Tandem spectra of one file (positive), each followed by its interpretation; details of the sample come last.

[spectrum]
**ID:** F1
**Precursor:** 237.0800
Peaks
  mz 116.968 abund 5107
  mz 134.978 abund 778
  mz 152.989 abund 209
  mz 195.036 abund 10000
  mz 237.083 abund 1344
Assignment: Likely calcium adduct ion: CaC8H21O3S+. RT = 2563 s

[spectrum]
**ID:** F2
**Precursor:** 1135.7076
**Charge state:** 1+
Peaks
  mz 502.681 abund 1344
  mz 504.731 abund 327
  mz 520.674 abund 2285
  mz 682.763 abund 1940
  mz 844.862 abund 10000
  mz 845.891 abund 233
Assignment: Best ion formula, uncertain: C57H103N2O20+. This scan alone may not settle the call. Some main peaks are unassigned, so the spectrum may be mixed. RT = 2578 s

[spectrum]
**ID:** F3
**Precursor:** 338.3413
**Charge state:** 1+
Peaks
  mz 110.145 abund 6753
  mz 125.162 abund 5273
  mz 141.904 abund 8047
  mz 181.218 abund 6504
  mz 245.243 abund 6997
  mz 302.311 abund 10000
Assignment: Best ion formula, uncertain: C22H44NO+. This scan alone may not settle the call. Some main peaks are unassigned, so the spectrum may be mixed. RT = 2590 s

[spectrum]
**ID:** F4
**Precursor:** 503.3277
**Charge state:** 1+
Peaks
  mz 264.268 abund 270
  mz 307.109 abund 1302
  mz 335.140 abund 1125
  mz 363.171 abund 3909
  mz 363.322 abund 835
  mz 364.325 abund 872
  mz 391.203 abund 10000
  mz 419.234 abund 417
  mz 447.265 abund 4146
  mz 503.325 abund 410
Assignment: Tentatively bis(2,4-ditert-butylphenyl) ethyl phosphate, CCOP(=O)(Oc1ccc(C(C)(C)C)cc1C(C)(C)C)Oc1ccc(C(C)(C)C)cc1C(C)(C)C (C30H47O4P, [M+H]+). Likely class: Organic phosphoric acids and derivatives. RT = 2593 s.
Peak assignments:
503.325 precursor
447.265 C26H40O4P+ (C4H8 lost)
419.234 C24H36O4P+ (C6H12 lost)
391.203 C22H32O4P+
363.171 C20H28O4P+
335.140 C18H24O4P+
307.109 C16H20O4P+
Candidates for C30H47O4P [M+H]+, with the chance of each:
64% bis(2,4-ditert-butylphenyl) ethyl phosphate, CCOP(=O)(Oc1ccc(C(C)(C)C)cc1C(C)(C)C)Oc1ccc(C(C)(C)C)cc1C(C)(C)C
36% other

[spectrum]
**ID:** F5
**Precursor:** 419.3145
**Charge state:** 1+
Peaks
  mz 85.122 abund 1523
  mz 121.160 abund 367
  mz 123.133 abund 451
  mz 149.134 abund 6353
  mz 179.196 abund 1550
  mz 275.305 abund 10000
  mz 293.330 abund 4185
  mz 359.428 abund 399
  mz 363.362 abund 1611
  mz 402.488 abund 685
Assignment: Ion formula C26H43O4+; adduct and structure open. This scan alone may not settle the call. Some main peaks are unassigned, so the spectrum may be mixed. RT = 2611 s

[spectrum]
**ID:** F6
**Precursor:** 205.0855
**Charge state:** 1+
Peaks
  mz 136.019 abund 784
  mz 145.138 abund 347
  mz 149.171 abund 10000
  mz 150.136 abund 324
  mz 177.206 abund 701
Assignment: Best ion formula, uncertain: C12H13O3+. Some main peaks are unassigned, so the spectrum may be mixed. RT = 2564 s

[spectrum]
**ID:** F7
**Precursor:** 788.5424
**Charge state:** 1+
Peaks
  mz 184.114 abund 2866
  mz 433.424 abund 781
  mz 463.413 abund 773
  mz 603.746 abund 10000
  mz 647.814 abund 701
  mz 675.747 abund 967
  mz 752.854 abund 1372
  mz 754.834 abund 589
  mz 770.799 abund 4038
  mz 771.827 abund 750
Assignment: Best ion formula, uncertain: C42H79NO10P+. Some main peaks are unassigned, so the spectrum may be mixed. RT = 2587 s

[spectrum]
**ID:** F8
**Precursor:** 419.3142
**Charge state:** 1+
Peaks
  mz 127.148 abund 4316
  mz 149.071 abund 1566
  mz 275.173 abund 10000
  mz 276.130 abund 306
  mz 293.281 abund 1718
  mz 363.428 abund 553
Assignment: Ion formula C26H43O4+; adduct and structure open. This scan alone may not settle the call. Some main peaks are unassigned, so the spectrum may be mixed. RT = 2545 s

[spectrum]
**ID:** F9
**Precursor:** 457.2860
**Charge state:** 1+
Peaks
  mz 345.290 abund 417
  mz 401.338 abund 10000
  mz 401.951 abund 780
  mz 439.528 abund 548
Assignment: Best ion formula, uncertain: C28H42O3P+. This scan alone may not settle the call. Some main peaks are unassigned, so the spectrum may be mixed. RT = 2622 s

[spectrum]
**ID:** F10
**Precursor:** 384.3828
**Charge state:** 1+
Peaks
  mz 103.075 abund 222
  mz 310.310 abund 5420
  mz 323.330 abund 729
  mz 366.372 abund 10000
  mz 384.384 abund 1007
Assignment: A weak lead: NAE 22:0, C24H49NO2, [M+H]+. RT = 2581 s.
Peak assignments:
384.384 precursor
366.372 C24H48NO+ (H2O lost)
323.330 C22H43O+ (C2H7NO lost)
310.310 C20H40NO+ (C4H10O lost)

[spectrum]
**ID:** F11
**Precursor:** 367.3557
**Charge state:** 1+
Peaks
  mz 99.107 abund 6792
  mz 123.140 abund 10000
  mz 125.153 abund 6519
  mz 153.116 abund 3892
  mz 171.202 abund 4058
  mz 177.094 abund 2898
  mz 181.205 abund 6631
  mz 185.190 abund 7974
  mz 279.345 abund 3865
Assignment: Best ion formula, uncertain: C24H47O2+. Some main peaks are unassigned, so the spectrum may be mixed. RT = 2556 s

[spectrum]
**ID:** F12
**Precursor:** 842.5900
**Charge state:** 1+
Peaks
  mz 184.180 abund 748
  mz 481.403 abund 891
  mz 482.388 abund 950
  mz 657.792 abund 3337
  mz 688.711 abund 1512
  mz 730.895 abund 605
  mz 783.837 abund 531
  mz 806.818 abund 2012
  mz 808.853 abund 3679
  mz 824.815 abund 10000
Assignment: Best ion formula, uncertain: C46H85NO10P+. This scan alone may not settle the call. Some main peaks are unassigned, so the spectrum may be mixed. RT = 2591 s

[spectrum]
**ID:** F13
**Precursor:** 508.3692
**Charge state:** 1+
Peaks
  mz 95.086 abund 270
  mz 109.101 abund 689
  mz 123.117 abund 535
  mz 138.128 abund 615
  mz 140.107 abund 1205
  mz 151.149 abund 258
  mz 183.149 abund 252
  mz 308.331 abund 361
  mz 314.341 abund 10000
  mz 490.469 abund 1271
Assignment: Small ions: 138.128 C9H16N+, 123.117 C9H15+, 109.101 C8H13+. RT = 2571 s

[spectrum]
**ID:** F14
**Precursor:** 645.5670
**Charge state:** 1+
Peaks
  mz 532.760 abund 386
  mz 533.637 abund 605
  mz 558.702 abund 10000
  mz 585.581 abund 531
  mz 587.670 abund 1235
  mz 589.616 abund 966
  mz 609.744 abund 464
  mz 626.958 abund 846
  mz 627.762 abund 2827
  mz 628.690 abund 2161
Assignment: Reads as inorganic or metal-containing ion. RT = 2568 s

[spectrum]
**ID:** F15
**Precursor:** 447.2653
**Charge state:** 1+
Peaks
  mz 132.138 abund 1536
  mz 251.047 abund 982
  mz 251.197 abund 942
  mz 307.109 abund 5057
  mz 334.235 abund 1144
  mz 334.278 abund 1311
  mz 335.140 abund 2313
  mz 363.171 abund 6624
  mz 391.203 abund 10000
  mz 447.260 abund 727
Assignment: Ion C26H40O4P+, likely [M+H]+ of C26H39O4P; structure open. RT = 2607 s.
Peak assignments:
447.260 precursor
391.203 C22H32O4P+ (C4H8 lost)
363.171 C20H28O4P+ (C6H12 lost)
335.140 C18H24O4P+
307.109 C16H20O4P+
251.047 C12H12O4P+

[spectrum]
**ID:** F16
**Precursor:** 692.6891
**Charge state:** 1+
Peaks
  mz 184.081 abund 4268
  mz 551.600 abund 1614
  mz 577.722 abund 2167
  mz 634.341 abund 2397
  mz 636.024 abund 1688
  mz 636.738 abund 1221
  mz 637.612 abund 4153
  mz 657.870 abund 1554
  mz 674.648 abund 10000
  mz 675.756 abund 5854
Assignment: Reads as inorganic or metal-containing ion. RT = 2550 s

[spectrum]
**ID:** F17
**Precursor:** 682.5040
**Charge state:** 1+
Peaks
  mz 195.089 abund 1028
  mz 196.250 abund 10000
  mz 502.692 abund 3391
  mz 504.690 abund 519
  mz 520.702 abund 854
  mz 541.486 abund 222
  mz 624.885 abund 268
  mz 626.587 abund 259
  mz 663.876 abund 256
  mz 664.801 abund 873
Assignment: Reads as inorganic or metal-containing ion. RT = 2547 s

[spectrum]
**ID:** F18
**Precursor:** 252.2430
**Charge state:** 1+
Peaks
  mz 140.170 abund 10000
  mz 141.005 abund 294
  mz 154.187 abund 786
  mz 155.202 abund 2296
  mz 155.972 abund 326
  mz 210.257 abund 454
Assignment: Ion formula C15H30N3+; adduct and structure open. This scan alone may not settle the call. Some main peaks are unassigned, so the spectrum may be mixed. RT = 2621 s

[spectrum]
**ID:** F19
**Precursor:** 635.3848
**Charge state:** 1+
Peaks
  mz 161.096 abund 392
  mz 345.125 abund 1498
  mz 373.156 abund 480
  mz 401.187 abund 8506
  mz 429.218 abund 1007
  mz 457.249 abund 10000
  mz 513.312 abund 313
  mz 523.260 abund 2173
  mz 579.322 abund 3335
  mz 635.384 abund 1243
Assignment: Tentative formulas, best first: C39H56O5P+ (100% of fragment height). Mass differences fit C4H8 to 579.322. RT = 2565 s

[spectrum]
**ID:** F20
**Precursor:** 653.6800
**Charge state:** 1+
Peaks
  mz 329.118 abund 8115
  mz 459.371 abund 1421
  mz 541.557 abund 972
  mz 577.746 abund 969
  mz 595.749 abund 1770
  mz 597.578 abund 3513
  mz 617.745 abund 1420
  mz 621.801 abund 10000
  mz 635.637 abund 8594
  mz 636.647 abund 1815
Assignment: Reads as inorganic or metal-containing ion. RT = 2536 s

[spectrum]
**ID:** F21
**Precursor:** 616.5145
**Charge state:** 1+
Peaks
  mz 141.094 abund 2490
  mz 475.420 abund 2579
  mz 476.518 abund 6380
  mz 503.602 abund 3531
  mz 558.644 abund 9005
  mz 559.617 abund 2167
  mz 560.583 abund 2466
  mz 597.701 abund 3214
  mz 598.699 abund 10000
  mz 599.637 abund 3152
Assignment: Reads as inorganic or metal-containing ion. RT = 2567 s

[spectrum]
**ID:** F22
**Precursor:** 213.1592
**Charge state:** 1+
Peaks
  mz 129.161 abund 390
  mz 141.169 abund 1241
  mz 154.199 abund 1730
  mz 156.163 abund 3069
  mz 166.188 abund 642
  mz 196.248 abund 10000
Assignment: Best ion formula, uncertain: C11H21N2O2+. Some main peaks are unassigned, so the spectrum may be mixed. RT = 2574 s

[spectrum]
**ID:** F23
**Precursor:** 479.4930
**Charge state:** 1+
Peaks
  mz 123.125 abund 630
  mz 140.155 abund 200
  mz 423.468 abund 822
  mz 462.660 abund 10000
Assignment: Ion formula C31H63N2O+; adduct and structure open. This scan alone may not settle the call. Some main peaks are unassigned, so the spectrum may be mixed. RT = 2607 s

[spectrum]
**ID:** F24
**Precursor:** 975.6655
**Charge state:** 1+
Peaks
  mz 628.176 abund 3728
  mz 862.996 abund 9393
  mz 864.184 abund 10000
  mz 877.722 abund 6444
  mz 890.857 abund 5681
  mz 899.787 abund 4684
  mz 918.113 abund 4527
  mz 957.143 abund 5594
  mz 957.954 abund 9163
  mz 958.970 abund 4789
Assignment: Best ion formula, uncertain: C58H91N2O10+. Another ion of the same compound would help confirm this. Some main peaks are unassigned, so the spectrum may be mixed. RT = 2600 s

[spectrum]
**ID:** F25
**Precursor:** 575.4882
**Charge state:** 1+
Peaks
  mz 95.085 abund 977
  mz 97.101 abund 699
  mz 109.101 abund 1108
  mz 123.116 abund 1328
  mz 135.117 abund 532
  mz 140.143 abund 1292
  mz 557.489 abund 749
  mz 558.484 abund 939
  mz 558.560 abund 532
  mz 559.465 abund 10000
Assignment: Best ion formula, uncertain: C34H63N4O3+. This scan alone may not settle the call. Some main peaks are unassigned, so the spectrum may be mixed. RT = 2569 s

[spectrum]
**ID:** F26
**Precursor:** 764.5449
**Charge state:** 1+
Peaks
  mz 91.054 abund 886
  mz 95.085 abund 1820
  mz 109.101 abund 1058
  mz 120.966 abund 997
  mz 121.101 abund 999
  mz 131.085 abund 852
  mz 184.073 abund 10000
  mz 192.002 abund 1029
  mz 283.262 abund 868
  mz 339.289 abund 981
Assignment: A weak lead: PS 34:0, C40H78NO10P, [M+H]+. This scan alone may not settle the call. RT = 2617 s.
Peak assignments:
339.289 C21H39O3+
283.262 C18H35O2+
184.073 C5H15NO4P+
131.085 C10H11+
121.101 C9H13+
109.101 C8H13+
95.085 C7H11+
91.054 C7H7+

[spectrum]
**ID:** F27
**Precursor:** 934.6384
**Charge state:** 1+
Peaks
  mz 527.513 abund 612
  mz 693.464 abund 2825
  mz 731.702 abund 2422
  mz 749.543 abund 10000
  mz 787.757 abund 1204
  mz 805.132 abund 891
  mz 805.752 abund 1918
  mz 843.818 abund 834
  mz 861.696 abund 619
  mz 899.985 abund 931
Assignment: Best ion formula, uncertain: C56H88NO10+. This scan alone may not settle the call. RT = 2595 s.
Peak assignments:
749.543 C43H75NO9+•

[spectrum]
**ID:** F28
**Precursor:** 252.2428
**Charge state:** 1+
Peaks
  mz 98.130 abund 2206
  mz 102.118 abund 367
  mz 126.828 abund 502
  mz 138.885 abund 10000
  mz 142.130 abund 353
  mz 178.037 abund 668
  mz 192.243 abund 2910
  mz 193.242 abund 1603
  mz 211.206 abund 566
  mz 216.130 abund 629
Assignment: Ion formula C15H30N3+; adduct and structure open. This scan alone may not settle the call. Some main peaks are unassigned, so the spectrum may be mixed. RT = 2556 s

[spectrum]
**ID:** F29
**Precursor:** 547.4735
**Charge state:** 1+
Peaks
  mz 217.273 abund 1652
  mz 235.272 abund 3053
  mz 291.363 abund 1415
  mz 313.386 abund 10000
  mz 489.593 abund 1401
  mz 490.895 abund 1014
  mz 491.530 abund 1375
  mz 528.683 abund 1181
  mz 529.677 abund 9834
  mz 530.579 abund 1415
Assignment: Best ion formula, uncertain: C35H63O4+. This scan alone may not settle the call. Some main peaks are unassigned, so the spectrum may be mixed. RT = 2616 s

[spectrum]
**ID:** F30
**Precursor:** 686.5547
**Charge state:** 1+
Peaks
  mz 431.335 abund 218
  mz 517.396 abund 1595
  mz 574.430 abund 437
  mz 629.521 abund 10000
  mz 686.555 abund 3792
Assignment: Tentative formulas, best first: C39H76NO8+ (90% of fragment height). If right, neutral C39H75NO8, [M+H]+. RT = 2605 s

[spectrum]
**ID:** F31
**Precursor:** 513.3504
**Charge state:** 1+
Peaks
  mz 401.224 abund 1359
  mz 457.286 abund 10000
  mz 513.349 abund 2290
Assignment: Best ion formula, uncertain: C32H50O3P+. RT = 2614 s.
Peak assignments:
513.349 precursor
457.286 C28H42O3P+ (C4H8 lost)
401.224 C24H34O3P+
Candidates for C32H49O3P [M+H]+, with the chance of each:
12% CC(C)COp1oc2c(C(C)(C)C)cc(C(C)(C)C)cc2c2cc(C(C)(C)C)cc(C(C)(C)C)c2o1
8% CCCCOp1oc2c(C(C)(C)C)cc(C(C)(C)C)cc2c2cc(C(C)(C)C)cc(C(C)(C)C)c2o1 (in silico)
4% CC(C)COp1oc2c(CC(C)C)cc(CC(C)C)cc2c2cc(CC(C)C)cc(CC(C)C)c2o1
76% other

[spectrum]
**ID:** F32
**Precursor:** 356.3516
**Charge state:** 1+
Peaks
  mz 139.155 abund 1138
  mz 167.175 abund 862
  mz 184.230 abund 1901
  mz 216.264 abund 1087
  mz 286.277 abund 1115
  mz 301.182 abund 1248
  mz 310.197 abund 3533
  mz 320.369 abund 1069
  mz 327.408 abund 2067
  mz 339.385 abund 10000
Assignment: Best ion formula, uncertain: C22H46NO2+. Some main peaks are unassigned, so the spectrum may be mixed. RT = 2604 s

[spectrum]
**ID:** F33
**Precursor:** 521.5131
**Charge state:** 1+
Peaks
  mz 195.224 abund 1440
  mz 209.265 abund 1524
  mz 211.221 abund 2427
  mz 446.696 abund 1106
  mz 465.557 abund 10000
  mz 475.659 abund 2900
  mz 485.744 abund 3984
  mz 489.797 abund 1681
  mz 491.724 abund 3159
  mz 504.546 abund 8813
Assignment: Reads as inorganic or metal-containing ion. RT = 2548 s

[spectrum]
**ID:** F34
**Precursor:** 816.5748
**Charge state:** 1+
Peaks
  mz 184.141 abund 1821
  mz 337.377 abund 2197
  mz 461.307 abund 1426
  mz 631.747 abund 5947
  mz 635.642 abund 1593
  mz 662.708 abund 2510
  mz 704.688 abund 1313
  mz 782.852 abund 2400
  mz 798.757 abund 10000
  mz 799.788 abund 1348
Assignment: Best ion formula, uncertain: C44H83NO10P+. This scan alone may not settle the call. Some main peaks are unassigned, so the spectrum may be mixed. RT = 2576 s

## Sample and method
Organism: Homo sapiens
Acquired on: LTQ Orbitrap Velos
Time: 12 h
Material: primary human airway epithelial cells
Treatment: mock infection
Method: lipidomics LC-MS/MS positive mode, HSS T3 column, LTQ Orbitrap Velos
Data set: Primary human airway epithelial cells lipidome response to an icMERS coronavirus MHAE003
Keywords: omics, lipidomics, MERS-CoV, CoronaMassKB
